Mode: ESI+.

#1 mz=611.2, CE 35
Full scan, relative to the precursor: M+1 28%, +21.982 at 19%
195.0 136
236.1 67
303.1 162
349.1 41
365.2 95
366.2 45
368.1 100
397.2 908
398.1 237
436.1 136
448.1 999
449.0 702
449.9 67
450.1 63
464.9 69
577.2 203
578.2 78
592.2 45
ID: The ion is C27H31O16+. A better scan would help confirm this. RT = 31.6 min

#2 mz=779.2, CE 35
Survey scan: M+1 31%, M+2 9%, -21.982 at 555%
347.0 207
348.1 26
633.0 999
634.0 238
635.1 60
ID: The ion is C33H40NaO20+. Another ion of the same compound would help confirm this. RT = 29.2 min

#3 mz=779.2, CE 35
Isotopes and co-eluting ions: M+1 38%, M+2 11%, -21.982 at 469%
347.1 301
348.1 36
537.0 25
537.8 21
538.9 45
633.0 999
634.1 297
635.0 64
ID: The ion is C33H40NaO20+. Another ion of the same compound would help confirm this. RT = 28.9 min

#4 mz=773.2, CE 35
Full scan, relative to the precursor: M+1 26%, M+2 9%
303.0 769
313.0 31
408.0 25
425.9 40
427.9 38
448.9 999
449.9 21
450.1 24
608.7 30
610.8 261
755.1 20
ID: The ion is C33H41O21+. A better scan would help confirm this. RT = 27.8 min

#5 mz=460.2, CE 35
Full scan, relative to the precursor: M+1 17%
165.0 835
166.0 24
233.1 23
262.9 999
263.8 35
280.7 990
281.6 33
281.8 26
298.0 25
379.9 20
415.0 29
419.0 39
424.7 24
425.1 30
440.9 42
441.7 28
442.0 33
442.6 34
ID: Best ion formula, uncertain: C21H34NO10+. The call may need more than this one scan. RT = 29.9 min

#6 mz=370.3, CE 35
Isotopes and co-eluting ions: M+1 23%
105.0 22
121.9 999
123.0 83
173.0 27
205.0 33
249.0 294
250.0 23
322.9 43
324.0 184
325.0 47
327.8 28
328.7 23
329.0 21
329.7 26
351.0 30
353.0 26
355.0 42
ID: Best ion formula, uncertain: C21H40NO4+. The call may need more than this one scan. RT = 22.4 min

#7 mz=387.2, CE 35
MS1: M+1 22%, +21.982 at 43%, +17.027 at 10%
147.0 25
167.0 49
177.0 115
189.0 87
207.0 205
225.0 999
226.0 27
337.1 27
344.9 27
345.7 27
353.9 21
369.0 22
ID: Best ion formula, uncertain: C19H31O8+. The call may need more than this one scan. RT = 29.7 min

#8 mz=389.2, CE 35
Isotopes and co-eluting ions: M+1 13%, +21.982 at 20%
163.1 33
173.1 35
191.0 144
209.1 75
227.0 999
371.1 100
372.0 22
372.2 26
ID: Best ion formula, uncertain: C19H33O8+. The call may need more than this one scan. RT = 28.0 min

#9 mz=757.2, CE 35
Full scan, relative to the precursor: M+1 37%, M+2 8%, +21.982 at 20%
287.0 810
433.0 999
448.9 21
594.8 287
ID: The ion is C33H41O20+. A better scan would help confirm this. RT = 29.2 min

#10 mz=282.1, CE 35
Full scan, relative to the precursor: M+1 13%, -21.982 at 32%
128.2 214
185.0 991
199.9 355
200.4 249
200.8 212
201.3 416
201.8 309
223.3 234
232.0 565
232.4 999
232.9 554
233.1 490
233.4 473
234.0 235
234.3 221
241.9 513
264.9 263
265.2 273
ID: The ion is C11H17NNaO6+. Another ion of the same compound would help confirm this. RT = 19.7 min

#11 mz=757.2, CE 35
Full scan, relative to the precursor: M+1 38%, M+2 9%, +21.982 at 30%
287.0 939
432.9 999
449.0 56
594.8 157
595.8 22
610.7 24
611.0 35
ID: The ion is C33H41O20+. A better scan would help confirm this. RT = 29.0 min

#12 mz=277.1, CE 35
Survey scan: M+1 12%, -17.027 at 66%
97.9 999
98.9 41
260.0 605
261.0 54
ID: The ion is C11H21N2O6+. A better scan would help confirm this. RT = 19.9 min

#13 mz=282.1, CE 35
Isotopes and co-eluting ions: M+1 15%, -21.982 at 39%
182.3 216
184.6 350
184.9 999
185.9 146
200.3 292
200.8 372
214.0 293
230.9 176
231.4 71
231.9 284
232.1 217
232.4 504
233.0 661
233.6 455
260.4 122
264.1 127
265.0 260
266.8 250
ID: The ion is C11H17NNaO6+. Another ion of the same compound would help confirm this. RT = 19.8 min

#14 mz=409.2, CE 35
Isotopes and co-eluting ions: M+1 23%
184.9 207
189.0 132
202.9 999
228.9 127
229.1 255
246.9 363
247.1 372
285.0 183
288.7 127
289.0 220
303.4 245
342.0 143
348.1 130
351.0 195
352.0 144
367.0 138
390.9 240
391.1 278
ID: Best ion formula, uncertain: C19H30NaO8+. The call may need more than this one scan. RT = 29.1 min

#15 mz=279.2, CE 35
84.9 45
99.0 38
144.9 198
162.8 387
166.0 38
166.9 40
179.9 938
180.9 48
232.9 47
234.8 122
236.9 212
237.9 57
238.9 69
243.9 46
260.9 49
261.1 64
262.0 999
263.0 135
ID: Best ion formula, uncertain: C11H23N2O6+. The call may need more than this one scan. RT = 23.2 min

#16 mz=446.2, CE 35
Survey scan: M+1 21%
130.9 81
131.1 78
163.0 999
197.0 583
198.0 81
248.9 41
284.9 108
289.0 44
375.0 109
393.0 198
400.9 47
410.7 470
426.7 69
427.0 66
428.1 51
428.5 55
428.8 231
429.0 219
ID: Best ion formula, uncertain: C19H28NO11+. The call may need more than this one scan. RT = 31.4 min

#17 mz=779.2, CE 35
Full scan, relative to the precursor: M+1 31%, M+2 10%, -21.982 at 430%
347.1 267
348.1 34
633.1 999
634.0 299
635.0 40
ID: The ion is C33H40NaO20+. Another ion of the same compound would help confirm this. RT = 29.0 min

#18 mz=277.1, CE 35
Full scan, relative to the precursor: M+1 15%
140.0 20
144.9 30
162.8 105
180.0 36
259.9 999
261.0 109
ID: The ion is C11H21N2O6+. A better scan would help confirm this. RT = 19.1 min

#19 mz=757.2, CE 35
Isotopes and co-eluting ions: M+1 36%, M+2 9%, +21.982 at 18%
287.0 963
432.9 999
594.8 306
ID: The ion is C33H41O20+. A better scan would help confirm this. RT = 29.1 min

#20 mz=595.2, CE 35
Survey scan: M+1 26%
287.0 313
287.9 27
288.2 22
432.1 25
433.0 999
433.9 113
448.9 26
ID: Best ion formula, uncertain: C27H31O15+. The call may need more than this one scan. RT = 29.2 min

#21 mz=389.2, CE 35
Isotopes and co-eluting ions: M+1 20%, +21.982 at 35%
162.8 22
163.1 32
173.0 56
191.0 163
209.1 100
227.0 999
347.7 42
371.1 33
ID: Best ion formula, uncertain: C19H33O8+. The call may need more than this one scan. RT = 28.2 min

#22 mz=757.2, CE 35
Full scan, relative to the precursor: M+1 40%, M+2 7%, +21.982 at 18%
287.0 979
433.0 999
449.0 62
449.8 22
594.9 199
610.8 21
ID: The ion is C33H41O20+. A better scan would help confirm this. RT = 28.9 min

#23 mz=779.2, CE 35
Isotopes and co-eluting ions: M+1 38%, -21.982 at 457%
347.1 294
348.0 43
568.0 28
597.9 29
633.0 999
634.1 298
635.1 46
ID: The ion is C33H40NaO20+. Another ion of the same compound would help confirm this. RT = 29.3 min

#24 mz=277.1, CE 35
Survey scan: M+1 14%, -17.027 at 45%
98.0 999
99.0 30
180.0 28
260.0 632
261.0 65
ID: The ion is C11H21N2O6+. A better scan would help confirm this. RT = 19.7 min

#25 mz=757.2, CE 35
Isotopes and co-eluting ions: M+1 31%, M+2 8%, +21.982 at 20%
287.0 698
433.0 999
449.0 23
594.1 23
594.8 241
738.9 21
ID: The ion is C33H41O20+. A better scan would help confirm this. RT = 29.3 min

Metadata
Species named by the depositors: Lotus japonicus
MS platform: LTQ-FT (Thermo Fisher Scientific)
Run details: organism: Lotus japonicus; ecotype: MG-20; tissue: stem
Study: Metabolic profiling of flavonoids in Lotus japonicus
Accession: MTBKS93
